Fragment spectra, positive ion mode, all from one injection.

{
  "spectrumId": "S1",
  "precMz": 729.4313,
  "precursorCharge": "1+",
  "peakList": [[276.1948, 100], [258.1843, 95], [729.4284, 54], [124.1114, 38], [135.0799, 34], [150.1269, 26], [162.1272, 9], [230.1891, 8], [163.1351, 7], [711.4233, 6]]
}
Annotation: By mass alone: 162.1272 C11H16N+, 150.1269 C10H16N+, 135.0799 C9H11O+, 124.1114 C8H14N+. Ranked ion formulas (unconfirmed): C40H61N2O10+ 0.42. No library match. RT = 5.2 min

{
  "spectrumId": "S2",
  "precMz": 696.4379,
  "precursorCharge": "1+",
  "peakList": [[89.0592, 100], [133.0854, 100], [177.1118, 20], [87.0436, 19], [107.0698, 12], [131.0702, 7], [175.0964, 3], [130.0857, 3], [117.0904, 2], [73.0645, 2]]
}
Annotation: [M+NH4]+ of C30H62O16, probably HO-PEG15-OH, OCCOCCOCCOCCOCCOCCOCCOCCOCCOCCOCCOCCOCCOCCOCCO. Likely class: Organooxygen compounds. (p = 0.89). RT = 4.5 min.
Possible structures for C30H62O16 [M+NH4]+ (probability): HO-PEG15-OH, OCCOCCOCCOCCOCCOCCOCCOCCOCCOCCOCCOCCOCCOCCOCCO (89%) | not listed (11%)

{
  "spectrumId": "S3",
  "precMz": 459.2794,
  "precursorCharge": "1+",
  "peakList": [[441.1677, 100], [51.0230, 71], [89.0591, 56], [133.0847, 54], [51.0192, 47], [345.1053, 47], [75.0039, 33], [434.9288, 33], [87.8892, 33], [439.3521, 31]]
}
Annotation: Tentative composition C20H43O11+. RT = 3.8 min

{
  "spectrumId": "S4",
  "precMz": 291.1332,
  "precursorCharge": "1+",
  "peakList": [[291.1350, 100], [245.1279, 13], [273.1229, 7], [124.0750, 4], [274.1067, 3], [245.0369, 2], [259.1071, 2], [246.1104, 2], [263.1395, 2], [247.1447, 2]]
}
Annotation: Losses from the precursor: NH3 to 274.1067, H2O to 273.1229, CH4O to 259.1071, CH2O2 to 245.1279. By mass alone: 124.0750 C7H10NO+. Ranked ion formulas (unconfirmed): C15H19N2O4+ 0.98. If right, neutral C15H18N2O4, [M+H]+. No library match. RT = 3.6 min

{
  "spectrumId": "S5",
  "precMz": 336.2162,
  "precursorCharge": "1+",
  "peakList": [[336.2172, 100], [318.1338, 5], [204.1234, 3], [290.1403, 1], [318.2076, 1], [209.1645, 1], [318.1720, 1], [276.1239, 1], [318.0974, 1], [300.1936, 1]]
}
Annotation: Losses from the precursor: 2 H2O to 300.1936. No formula scored well. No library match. RT = 4.2 min

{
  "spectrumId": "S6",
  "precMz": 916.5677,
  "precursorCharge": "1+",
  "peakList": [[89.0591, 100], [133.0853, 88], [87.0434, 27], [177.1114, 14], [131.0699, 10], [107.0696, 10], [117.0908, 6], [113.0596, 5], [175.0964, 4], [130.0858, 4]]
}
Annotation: [M+NH4]+ of C40H82O21, probably OCCOCCOCCOCCOCCOCCOCCOCCOCCOCCOCCOCCOCCOCCOCCOCCOCCOCCOCCOCCO. (p = 0.77). RT = 5.0 min.
Possible structures for C40H82O21 [M+NH4]+ (probability): OCCOCCOCCOCCOCCOCCOCCOCCOCCOCCOCCOCCOCCOCCOCCOCCOCCOCCOCCOCCO (77%) | not listed (23%)

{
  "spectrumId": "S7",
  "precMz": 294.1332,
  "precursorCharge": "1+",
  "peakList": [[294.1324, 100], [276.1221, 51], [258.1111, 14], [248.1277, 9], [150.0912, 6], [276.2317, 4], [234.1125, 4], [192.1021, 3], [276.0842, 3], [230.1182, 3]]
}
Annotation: Losses from the precursor: H2O to 276.1221, 2 H2O to 258.1111, CH2O2 to 248.1277. C15H20NO5+; most likely C15H19NO5 as [M+H]+. No structure assigned. (p = 0.86). RT = 4.4 min

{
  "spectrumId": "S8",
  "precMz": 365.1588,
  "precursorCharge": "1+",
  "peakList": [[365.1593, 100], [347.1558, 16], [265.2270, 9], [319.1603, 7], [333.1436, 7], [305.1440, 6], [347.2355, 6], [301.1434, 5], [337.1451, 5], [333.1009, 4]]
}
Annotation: Tentative composition C19H25O7+. A better scan would help confirm this. RT = 4.7 min

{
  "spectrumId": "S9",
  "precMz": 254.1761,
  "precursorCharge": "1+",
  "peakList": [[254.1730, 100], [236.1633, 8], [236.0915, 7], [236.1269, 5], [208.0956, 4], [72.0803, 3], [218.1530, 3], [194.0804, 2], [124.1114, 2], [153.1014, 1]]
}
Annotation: Tentative composition C14H24NO3+. RT = 3.3 min

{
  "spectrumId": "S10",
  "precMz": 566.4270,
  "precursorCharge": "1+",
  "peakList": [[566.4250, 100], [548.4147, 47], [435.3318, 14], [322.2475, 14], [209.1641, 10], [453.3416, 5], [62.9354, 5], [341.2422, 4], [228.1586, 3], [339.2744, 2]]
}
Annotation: Losses from the precursor: H2O to 548.4147. [M+H]+ of C30H55N5O5; best candidate, uncertain: O=C1CCCCCNC(=O)CCCCCNC(=O)CCCCCNC(=O)CCCCCNC(=O)CCCCCN1. (p = 0.56). RT = 4.3 min.
Possible structures for C30H55N5O5 [M+H]+ (probability): O=C1CCCCCNC(=O)CCCCCNC(=O)CCCCCNC(=O)CCCCCNC(=O)CCCCCN1 (56%) | not listed (44%)

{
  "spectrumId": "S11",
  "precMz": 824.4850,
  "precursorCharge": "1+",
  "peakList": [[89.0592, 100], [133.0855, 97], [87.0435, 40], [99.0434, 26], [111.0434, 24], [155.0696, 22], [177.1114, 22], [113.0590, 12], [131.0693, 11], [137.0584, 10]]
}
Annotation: Tentative composition C36H74NO19+. (p = 0.59). RT = 4.7 min.
Possible structures for C36H70O19 [M+NH4]+ (probability): OCCOCCOCCOCCOCCOCCOCCOCCOC1COC2C(OCCOCCOCCOCCOCCOCCOCCO)COC12 (in silico) (9%) | OCCOCCOCCOCCOCCOCCOCCOCCOCCOC1COC2C(OCCOCCOCCOCCOCCOCCO)COC12 (in silico) (3%) | not listed (88%)

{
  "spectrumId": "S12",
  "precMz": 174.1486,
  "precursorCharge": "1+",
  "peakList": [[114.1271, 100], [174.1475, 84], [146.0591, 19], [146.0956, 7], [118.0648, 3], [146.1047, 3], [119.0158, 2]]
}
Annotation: Losses from the precursor: C2H4O2 to 114.1271. Tentative composition C9H20NO2+. The call may need more than this one scan. (p = 0.84). RT = 3.3 min.
Possible structures for C9H19NO2 [M+H]+ (probability): 3-(hexylamino)propanoic acid, CCCCCCNCCC(=O)O (6%) | Imagabalin, CCCC(C)CC(N)CC(=O)O (5%) | not listed (89%)

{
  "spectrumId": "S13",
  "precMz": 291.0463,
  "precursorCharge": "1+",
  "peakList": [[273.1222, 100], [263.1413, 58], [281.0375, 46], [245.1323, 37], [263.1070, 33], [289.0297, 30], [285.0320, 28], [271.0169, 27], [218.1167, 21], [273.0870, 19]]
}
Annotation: Likely metal adduct ion. (p = 0.51). RT = 4.6 min

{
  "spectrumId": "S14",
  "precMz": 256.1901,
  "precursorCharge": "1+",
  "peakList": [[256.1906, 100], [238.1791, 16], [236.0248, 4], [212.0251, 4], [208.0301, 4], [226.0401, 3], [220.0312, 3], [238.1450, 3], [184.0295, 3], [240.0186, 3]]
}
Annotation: Losses from the precursor: H2O to 238.1791. Tentative composition C14H26NO3+. RT = 3.9 min

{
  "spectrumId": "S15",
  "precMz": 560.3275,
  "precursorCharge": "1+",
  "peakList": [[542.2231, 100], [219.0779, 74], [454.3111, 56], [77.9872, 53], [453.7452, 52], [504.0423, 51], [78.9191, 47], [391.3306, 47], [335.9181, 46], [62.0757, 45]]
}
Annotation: Composition C24H50NO13+; not identified further. A better scan would help confirm this. RT = 3.8 min

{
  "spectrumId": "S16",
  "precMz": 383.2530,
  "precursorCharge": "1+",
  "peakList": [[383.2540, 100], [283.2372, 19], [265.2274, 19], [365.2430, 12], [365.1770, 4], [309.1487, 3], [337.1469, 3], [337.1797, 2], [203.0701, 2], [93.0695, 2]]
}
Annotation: Tentative composition C20H35N2O5+. (p = 0.60). RT = 4.7 min.
Possible structures for C20H34N2O5 [M+H]+ (probability): COCCNC(=O)CC1CC(C(C)C)C(CNC(=O)CCC(=O)O)C=C1C (13%) | not listed (87%)

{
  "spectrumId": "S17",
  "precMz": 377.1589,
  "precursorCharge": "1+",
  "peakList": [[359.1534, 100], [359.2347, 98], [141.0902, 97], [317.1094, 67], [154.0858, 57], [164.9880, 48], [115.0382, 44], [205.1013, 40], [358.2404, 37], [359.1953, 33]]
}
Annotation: By mass alone: 154.0858 C8H12NO2+, 115.0382 C5H7O3+. No formula scored well. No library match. RT = 4.9 min

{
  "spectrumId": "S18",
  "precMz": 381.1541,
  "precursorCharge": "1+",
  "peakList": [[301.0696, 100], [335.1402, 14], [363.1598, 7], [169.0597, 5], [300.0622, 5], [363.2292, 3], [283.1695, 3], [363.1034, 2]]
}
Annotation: Tentative composition C19H25O8+. This ion alone may not settle the call. (p = 0.60). RT = 4.2 min

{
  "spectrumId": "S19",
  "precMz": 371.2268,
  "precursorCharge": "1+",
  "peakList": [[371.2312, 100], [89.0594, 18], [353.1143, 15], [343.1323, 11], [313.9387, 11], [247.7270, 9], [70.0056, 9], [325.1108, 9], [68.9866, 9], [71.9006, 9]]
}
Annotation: Tentative composition C16H35O9+. A better scan would help confirm this. RT = 3.3 min

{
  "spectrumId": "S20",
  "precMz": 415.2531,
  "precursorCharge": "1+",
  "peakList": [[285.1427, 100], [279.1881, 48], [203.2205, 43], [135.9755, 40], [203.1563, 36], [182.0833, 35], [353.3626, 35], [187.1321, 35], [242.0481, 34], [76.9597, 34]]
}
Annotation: Tentative composition C18H39O10+. A better scan would help confirm this. RT = 3.6 min

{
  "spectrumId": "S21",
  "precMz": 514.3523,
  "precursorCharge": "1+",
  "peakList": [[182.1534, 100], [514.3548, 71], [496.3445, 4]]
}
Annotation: Ranked ion formulas (unconfirmed): C31H48NO5+ 0.87. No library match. RT = 5.2 min

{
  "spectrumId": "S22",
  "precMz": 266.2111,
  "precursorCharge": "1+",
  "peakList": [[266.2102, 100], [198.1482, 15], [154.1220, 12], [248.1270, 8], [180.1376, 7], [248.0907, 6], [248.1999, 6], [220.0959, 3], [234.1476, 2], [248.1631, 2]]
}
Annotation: Losses from the precursor: H2O to 248.1999, C5H8 to 198.1482. Composition C16H28NO2+; not identified further. A better scan would help confirm this. (p = 0.93). RT = 3.4 min

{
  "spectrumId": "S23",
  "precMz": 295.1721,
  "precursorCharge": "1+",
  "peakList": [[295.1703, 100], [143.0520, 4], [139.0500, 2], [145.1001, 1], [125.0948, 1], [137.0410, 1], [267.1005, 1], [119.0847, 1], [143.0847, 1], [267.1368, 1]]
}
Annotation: By mass alone: 145.1001 C11H13+, 119.0847 C9H11+. No formula scored well. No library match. RT = 4.6 min

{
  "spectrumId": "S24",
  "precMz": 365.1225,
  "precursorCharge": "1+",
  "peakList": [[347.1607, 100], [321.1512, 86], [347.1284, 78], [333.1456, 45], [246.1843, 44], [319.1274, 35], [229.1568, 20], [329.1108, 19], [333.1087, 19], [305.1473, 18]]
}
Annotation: Tentative composition C18H21O8+. The call may need more than this one scan. RT = 3.6 min

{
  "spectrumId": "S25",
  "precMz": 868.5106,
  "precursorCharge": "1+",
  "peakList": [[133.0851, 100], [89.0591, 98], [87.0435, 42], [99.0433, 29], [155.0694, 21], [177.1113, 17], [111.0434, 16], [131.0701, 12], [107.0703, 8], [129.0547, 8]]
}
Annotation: By mass alone: 155.0694 C8H11O3+, 131.0701 C6H11O3+, 111.0434 C6H7O2+, 89.0591 C4H9O2+, 87.0435 C4H7O2+. Commonly read as 89.0591 (polyethylene glycol unit), though other structures fit. No formula scored well. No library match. RT = 4.8 min

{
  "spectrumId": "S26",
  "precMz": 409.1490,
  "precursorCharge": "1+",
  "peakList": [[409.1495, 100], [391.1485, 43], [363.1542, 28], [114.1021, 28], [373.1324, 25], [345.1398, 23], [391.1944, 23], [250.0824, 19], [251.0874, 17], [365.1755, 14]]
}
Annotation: By mass alone: 114.1021 C5H12N3+. No formula scored well. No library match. RT = 3.8 min

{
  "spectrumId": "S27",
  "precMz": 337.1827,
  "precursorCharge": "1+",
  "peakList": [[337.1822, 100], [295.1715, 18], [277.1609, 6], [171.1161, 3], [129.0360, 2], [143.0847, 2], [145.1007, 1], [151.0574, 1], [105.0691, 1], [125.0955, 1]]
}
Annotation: Losses from the precursor: C2H2O to 295.1715, C2H4O2 to 277.1609. Tentative composition C19H29O3S+. (p = 0.82). RT = 5.2 min

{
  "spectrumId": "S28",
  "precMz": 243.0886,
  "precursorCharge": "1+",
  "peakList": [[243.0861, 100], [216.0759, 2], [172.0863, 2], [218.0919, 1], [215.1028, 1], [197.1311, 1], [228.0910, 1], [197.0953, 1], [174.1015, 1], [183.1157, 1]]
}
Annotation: [M+H]+ of C12H10N4O2; a weak lead is lumichrome, Cc1cc2nc3[nH]c(=O)[nH]c(=O)c3nc2cc1C or something close to it. RT = 4.7 min

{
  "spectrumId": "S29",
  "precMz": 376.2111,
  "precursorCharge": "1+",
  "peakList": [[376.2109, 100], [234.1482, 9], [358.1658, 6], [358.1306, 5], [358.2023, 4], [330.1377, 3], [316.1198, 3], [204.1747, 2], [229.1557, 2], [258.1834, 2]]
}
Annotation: Tentative composition C21H30NO5+. A better scan would help confirm this. RT = 4.5 min

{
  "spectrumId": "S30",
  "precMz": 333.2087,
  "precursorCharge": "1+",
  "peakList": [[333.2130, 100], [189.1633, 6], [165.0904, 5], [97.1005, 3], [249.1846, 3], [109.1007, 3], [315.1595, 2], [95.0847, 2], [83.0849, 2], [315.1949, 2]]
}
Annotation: By mass alone: 109.1007 C8H13+, 97.1005 C7H13+, 95.0847 C7H11+, 83.0849 C6H11+. Ranked ion formulas (unconfirmed): C17H33O4S+ 0.89. If right, neutral C17H32O4S, [M+H]+. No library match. RT = 5.2 min

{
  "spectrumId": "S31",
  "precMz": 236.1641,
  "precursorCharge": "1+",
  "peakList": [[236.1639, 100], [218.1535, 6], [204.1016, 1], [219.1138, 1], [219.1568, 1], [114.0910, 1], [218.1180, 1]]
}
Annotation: Losses from the precursor: H2O to 218.1535. C14H22NO2+; most likely C14H21NO2 as [M+H]+. No structure assigned. (p = 0.89). RT = 3.5 min.
Possible structures for C14H21NO2 [M+H]+ (probability): N,O-Didesmethyltramadol, CNCC1CCCCC1(O)c1cccc(O)c1 (10%) | 6-(2-phenylethylamino)hexanoic acid, O=C(O)CCCCCNCCc1ccccc1 (7%) | not listed (83%)

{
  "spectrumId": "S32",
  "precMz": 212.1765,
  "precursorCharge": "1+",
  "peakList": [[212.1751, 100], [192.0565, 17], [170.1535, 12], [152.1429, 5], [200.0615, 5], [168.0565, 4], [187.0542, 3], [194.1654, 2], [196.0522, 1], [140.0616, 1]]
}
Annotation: Tentative composition C11H22N3O+. RT = 4.9 min

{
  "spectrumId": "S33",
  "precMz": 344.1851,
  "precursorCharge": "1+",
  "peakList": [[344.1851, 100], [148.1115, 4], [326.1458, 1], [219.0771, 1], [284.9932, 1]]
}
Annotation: Tentative composition C20H26NO4+. (p = 0.73). RT = 3.8 min

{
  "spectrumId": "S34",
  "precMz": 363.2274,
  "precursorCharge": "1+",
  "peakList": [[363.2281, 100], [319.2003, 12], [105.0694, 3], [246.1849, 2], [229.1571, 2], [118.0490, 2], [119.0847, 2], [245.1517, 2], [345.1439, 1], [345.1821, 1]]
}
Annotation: Tentative composition C20H31N2O4+. (p = 0.79). RT = 3.7 min

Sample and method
Source given for the study: environmental samples
MS platform: LTQ Orbitrap Elite
Material: seawater dissolved organic matter
Setting: coastal pier, diel sampling
Extract: PPL solid-phase extraction
Method: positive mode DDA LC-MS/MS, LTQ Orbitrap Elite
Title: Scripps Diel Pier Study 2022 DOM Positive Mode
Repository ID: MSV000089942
